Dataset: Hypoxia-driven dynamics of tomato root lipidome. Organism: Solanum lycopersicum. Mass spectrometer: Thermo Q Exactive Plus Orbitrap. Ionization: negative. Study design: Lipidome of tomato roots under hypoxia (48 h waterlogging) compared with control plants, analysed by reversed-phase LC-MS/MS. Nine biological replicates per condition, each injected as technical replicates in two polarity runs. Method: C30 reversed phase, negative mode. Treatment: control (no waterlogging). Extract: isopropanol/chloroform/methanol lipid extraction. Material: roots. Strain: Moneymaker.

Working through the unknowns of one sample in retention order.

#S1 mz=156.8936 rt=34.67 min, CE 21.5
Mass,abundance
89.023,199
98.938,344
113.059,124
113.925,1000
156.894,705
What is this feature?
Reads as inorganic or metal-containing ion. The spectrum may be mixed.

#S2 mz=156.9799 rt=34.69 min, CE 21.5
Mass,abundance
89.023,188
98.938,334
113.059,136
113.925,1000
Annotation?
Reads as inorganic or metal-containing ion.

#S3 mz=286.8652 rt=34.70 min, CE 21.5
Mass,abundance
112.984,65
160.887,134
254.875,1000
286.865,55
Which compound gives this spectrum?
Reads as inorganic or metal-containing ion. A better scan would help confirm this.

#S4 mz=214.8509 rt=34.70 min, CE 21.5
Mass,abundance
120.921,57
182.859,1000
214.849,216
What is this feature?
Reads as inorganic or metal-containing ion. A better scan would help confirm this. The spectrum may be mixed.

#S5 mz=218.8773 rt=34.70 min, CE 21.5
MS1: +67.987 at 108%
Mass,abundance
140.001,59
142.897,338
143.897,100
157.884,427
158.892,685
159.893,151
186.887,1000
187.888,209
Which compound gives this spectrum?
Reads as inorganic or metal-containing ion.

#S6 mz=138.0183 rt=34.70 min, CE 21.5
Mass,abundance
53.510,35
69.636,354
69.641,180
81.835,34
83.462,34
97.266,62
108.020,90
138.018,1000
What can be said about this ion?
Reads as inorganic or metal-containing ion. A better scan would help confirm this.

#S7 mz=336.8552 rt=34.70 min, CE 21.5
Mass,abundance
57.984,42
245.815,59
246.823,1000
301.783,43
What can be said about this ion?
Reads as inorganic or metal-containing ion. A better scan would help confirm this.

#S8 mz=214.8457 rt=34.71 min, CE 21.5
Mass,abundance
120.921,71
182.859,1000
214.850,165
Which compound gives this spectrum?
Reads as inorganic or metal-containing ion. A better scan would help confirm this. The spectrum may be mixed.

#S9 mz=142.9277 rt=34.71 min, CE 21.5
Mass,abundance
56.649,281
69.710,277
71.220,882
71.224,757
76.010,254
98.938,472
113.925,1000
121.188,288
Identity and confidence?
Reads as inorganic or metal-containing ion. A better scan would help confirm this. The spectrum may be mixed.

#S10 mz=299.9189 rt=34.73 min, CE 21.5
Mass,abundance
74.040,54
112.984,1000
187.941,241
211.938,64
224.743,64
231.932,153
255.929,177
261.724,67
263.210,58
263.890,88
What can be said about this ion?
Reads as inorganic or metal-containing ion. The spectrum may be mixed.

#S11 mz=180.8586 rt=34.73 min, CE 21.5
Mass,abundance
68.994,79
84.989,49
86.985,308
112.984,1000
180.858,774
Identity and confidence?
Reads as inorganic or metal-containing ion. The spectrum may be mixed.

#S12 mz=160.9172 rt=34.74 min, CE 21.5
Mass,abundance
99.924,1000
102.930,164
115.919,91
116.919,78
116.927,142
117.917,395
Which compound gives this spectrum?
Reads as inorganic or metal-containing ion. The spectrum may be mixed.

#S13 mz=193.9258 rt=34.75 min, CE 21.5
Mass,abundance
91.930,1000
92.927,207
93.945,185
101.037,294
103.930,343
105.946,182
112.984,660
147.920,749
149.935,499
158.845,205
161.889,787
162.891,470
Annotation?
Reads as inorganic or metal-containing ion. The spectrum may be mixed.

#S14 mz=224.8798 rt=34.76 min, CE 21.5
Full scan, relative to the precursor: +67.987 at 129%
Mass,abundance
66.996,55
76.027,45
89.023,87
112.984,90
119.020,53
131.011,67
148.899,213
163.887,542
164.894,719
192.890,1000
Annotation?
Reads as inorganic or metal-containing ion.

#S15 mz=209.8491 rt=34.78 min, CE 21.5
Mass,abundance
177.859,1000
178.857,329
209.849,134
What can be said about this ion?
Reads as inorganic or metal-containing ion.

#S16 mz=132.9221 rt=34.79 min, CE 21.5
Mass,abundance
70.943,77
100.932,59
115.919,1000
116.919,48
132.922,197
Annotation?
Reads as inorganic or metal-containing ion. A better scan would help confirm this.

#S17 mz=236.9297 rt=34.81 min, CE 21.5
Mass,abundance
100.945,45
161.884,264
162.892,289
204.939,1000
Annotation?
Reads as inorganic or metal-containing ion.

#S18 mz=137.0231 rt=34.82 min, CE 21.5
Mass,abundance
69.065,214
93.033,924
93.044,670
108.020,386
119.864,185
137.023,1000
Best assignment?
Reads as inorganic or metal-containing ion. A better scan would help confirm this. The spectrum may be mixed.

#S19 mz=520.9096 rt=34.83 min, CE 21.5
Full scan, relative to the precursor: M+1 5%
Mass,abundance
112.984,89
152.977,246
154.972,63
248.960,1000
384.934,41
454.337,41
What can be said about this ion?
Reads as inorganic or metal-containing ion.

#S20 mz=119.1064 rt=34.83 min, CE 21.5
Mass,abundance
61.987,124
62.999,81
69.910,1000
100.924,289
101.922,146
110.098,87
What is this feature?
Reads as inorganic or metal-containing ion. A better scan would help confirm this. The spectrum may be mixed.

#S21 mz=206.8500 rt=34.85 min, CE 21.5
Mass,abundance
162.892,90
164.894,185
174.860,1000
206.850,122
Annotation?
Reads as inorganic or metal-containing ion.

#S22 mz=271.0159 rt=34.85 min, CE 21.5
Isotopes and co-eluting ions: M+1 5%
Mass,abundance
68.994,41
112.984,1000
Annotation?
Reads as inorganic or metal-containing ion.

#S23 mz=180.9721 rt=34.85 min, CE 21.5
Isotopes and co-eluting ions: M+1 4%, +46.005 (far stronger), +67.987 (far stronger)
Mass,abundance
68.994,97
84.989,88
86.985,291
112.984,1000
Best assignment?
Reads as inorganic or metal-containing ion.

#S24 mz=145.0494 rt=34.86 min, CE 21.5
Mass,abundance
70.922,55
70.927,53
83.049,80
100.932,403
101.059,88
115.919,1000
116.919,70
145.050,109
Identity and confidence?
Reads as inorganic or metal-containing ion. The spectrum may be mixed.

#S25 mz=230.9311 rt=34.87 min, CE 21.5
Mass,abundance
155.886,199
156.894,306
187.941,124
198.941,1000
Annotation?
Reads as inorganic or metal-containing ion.
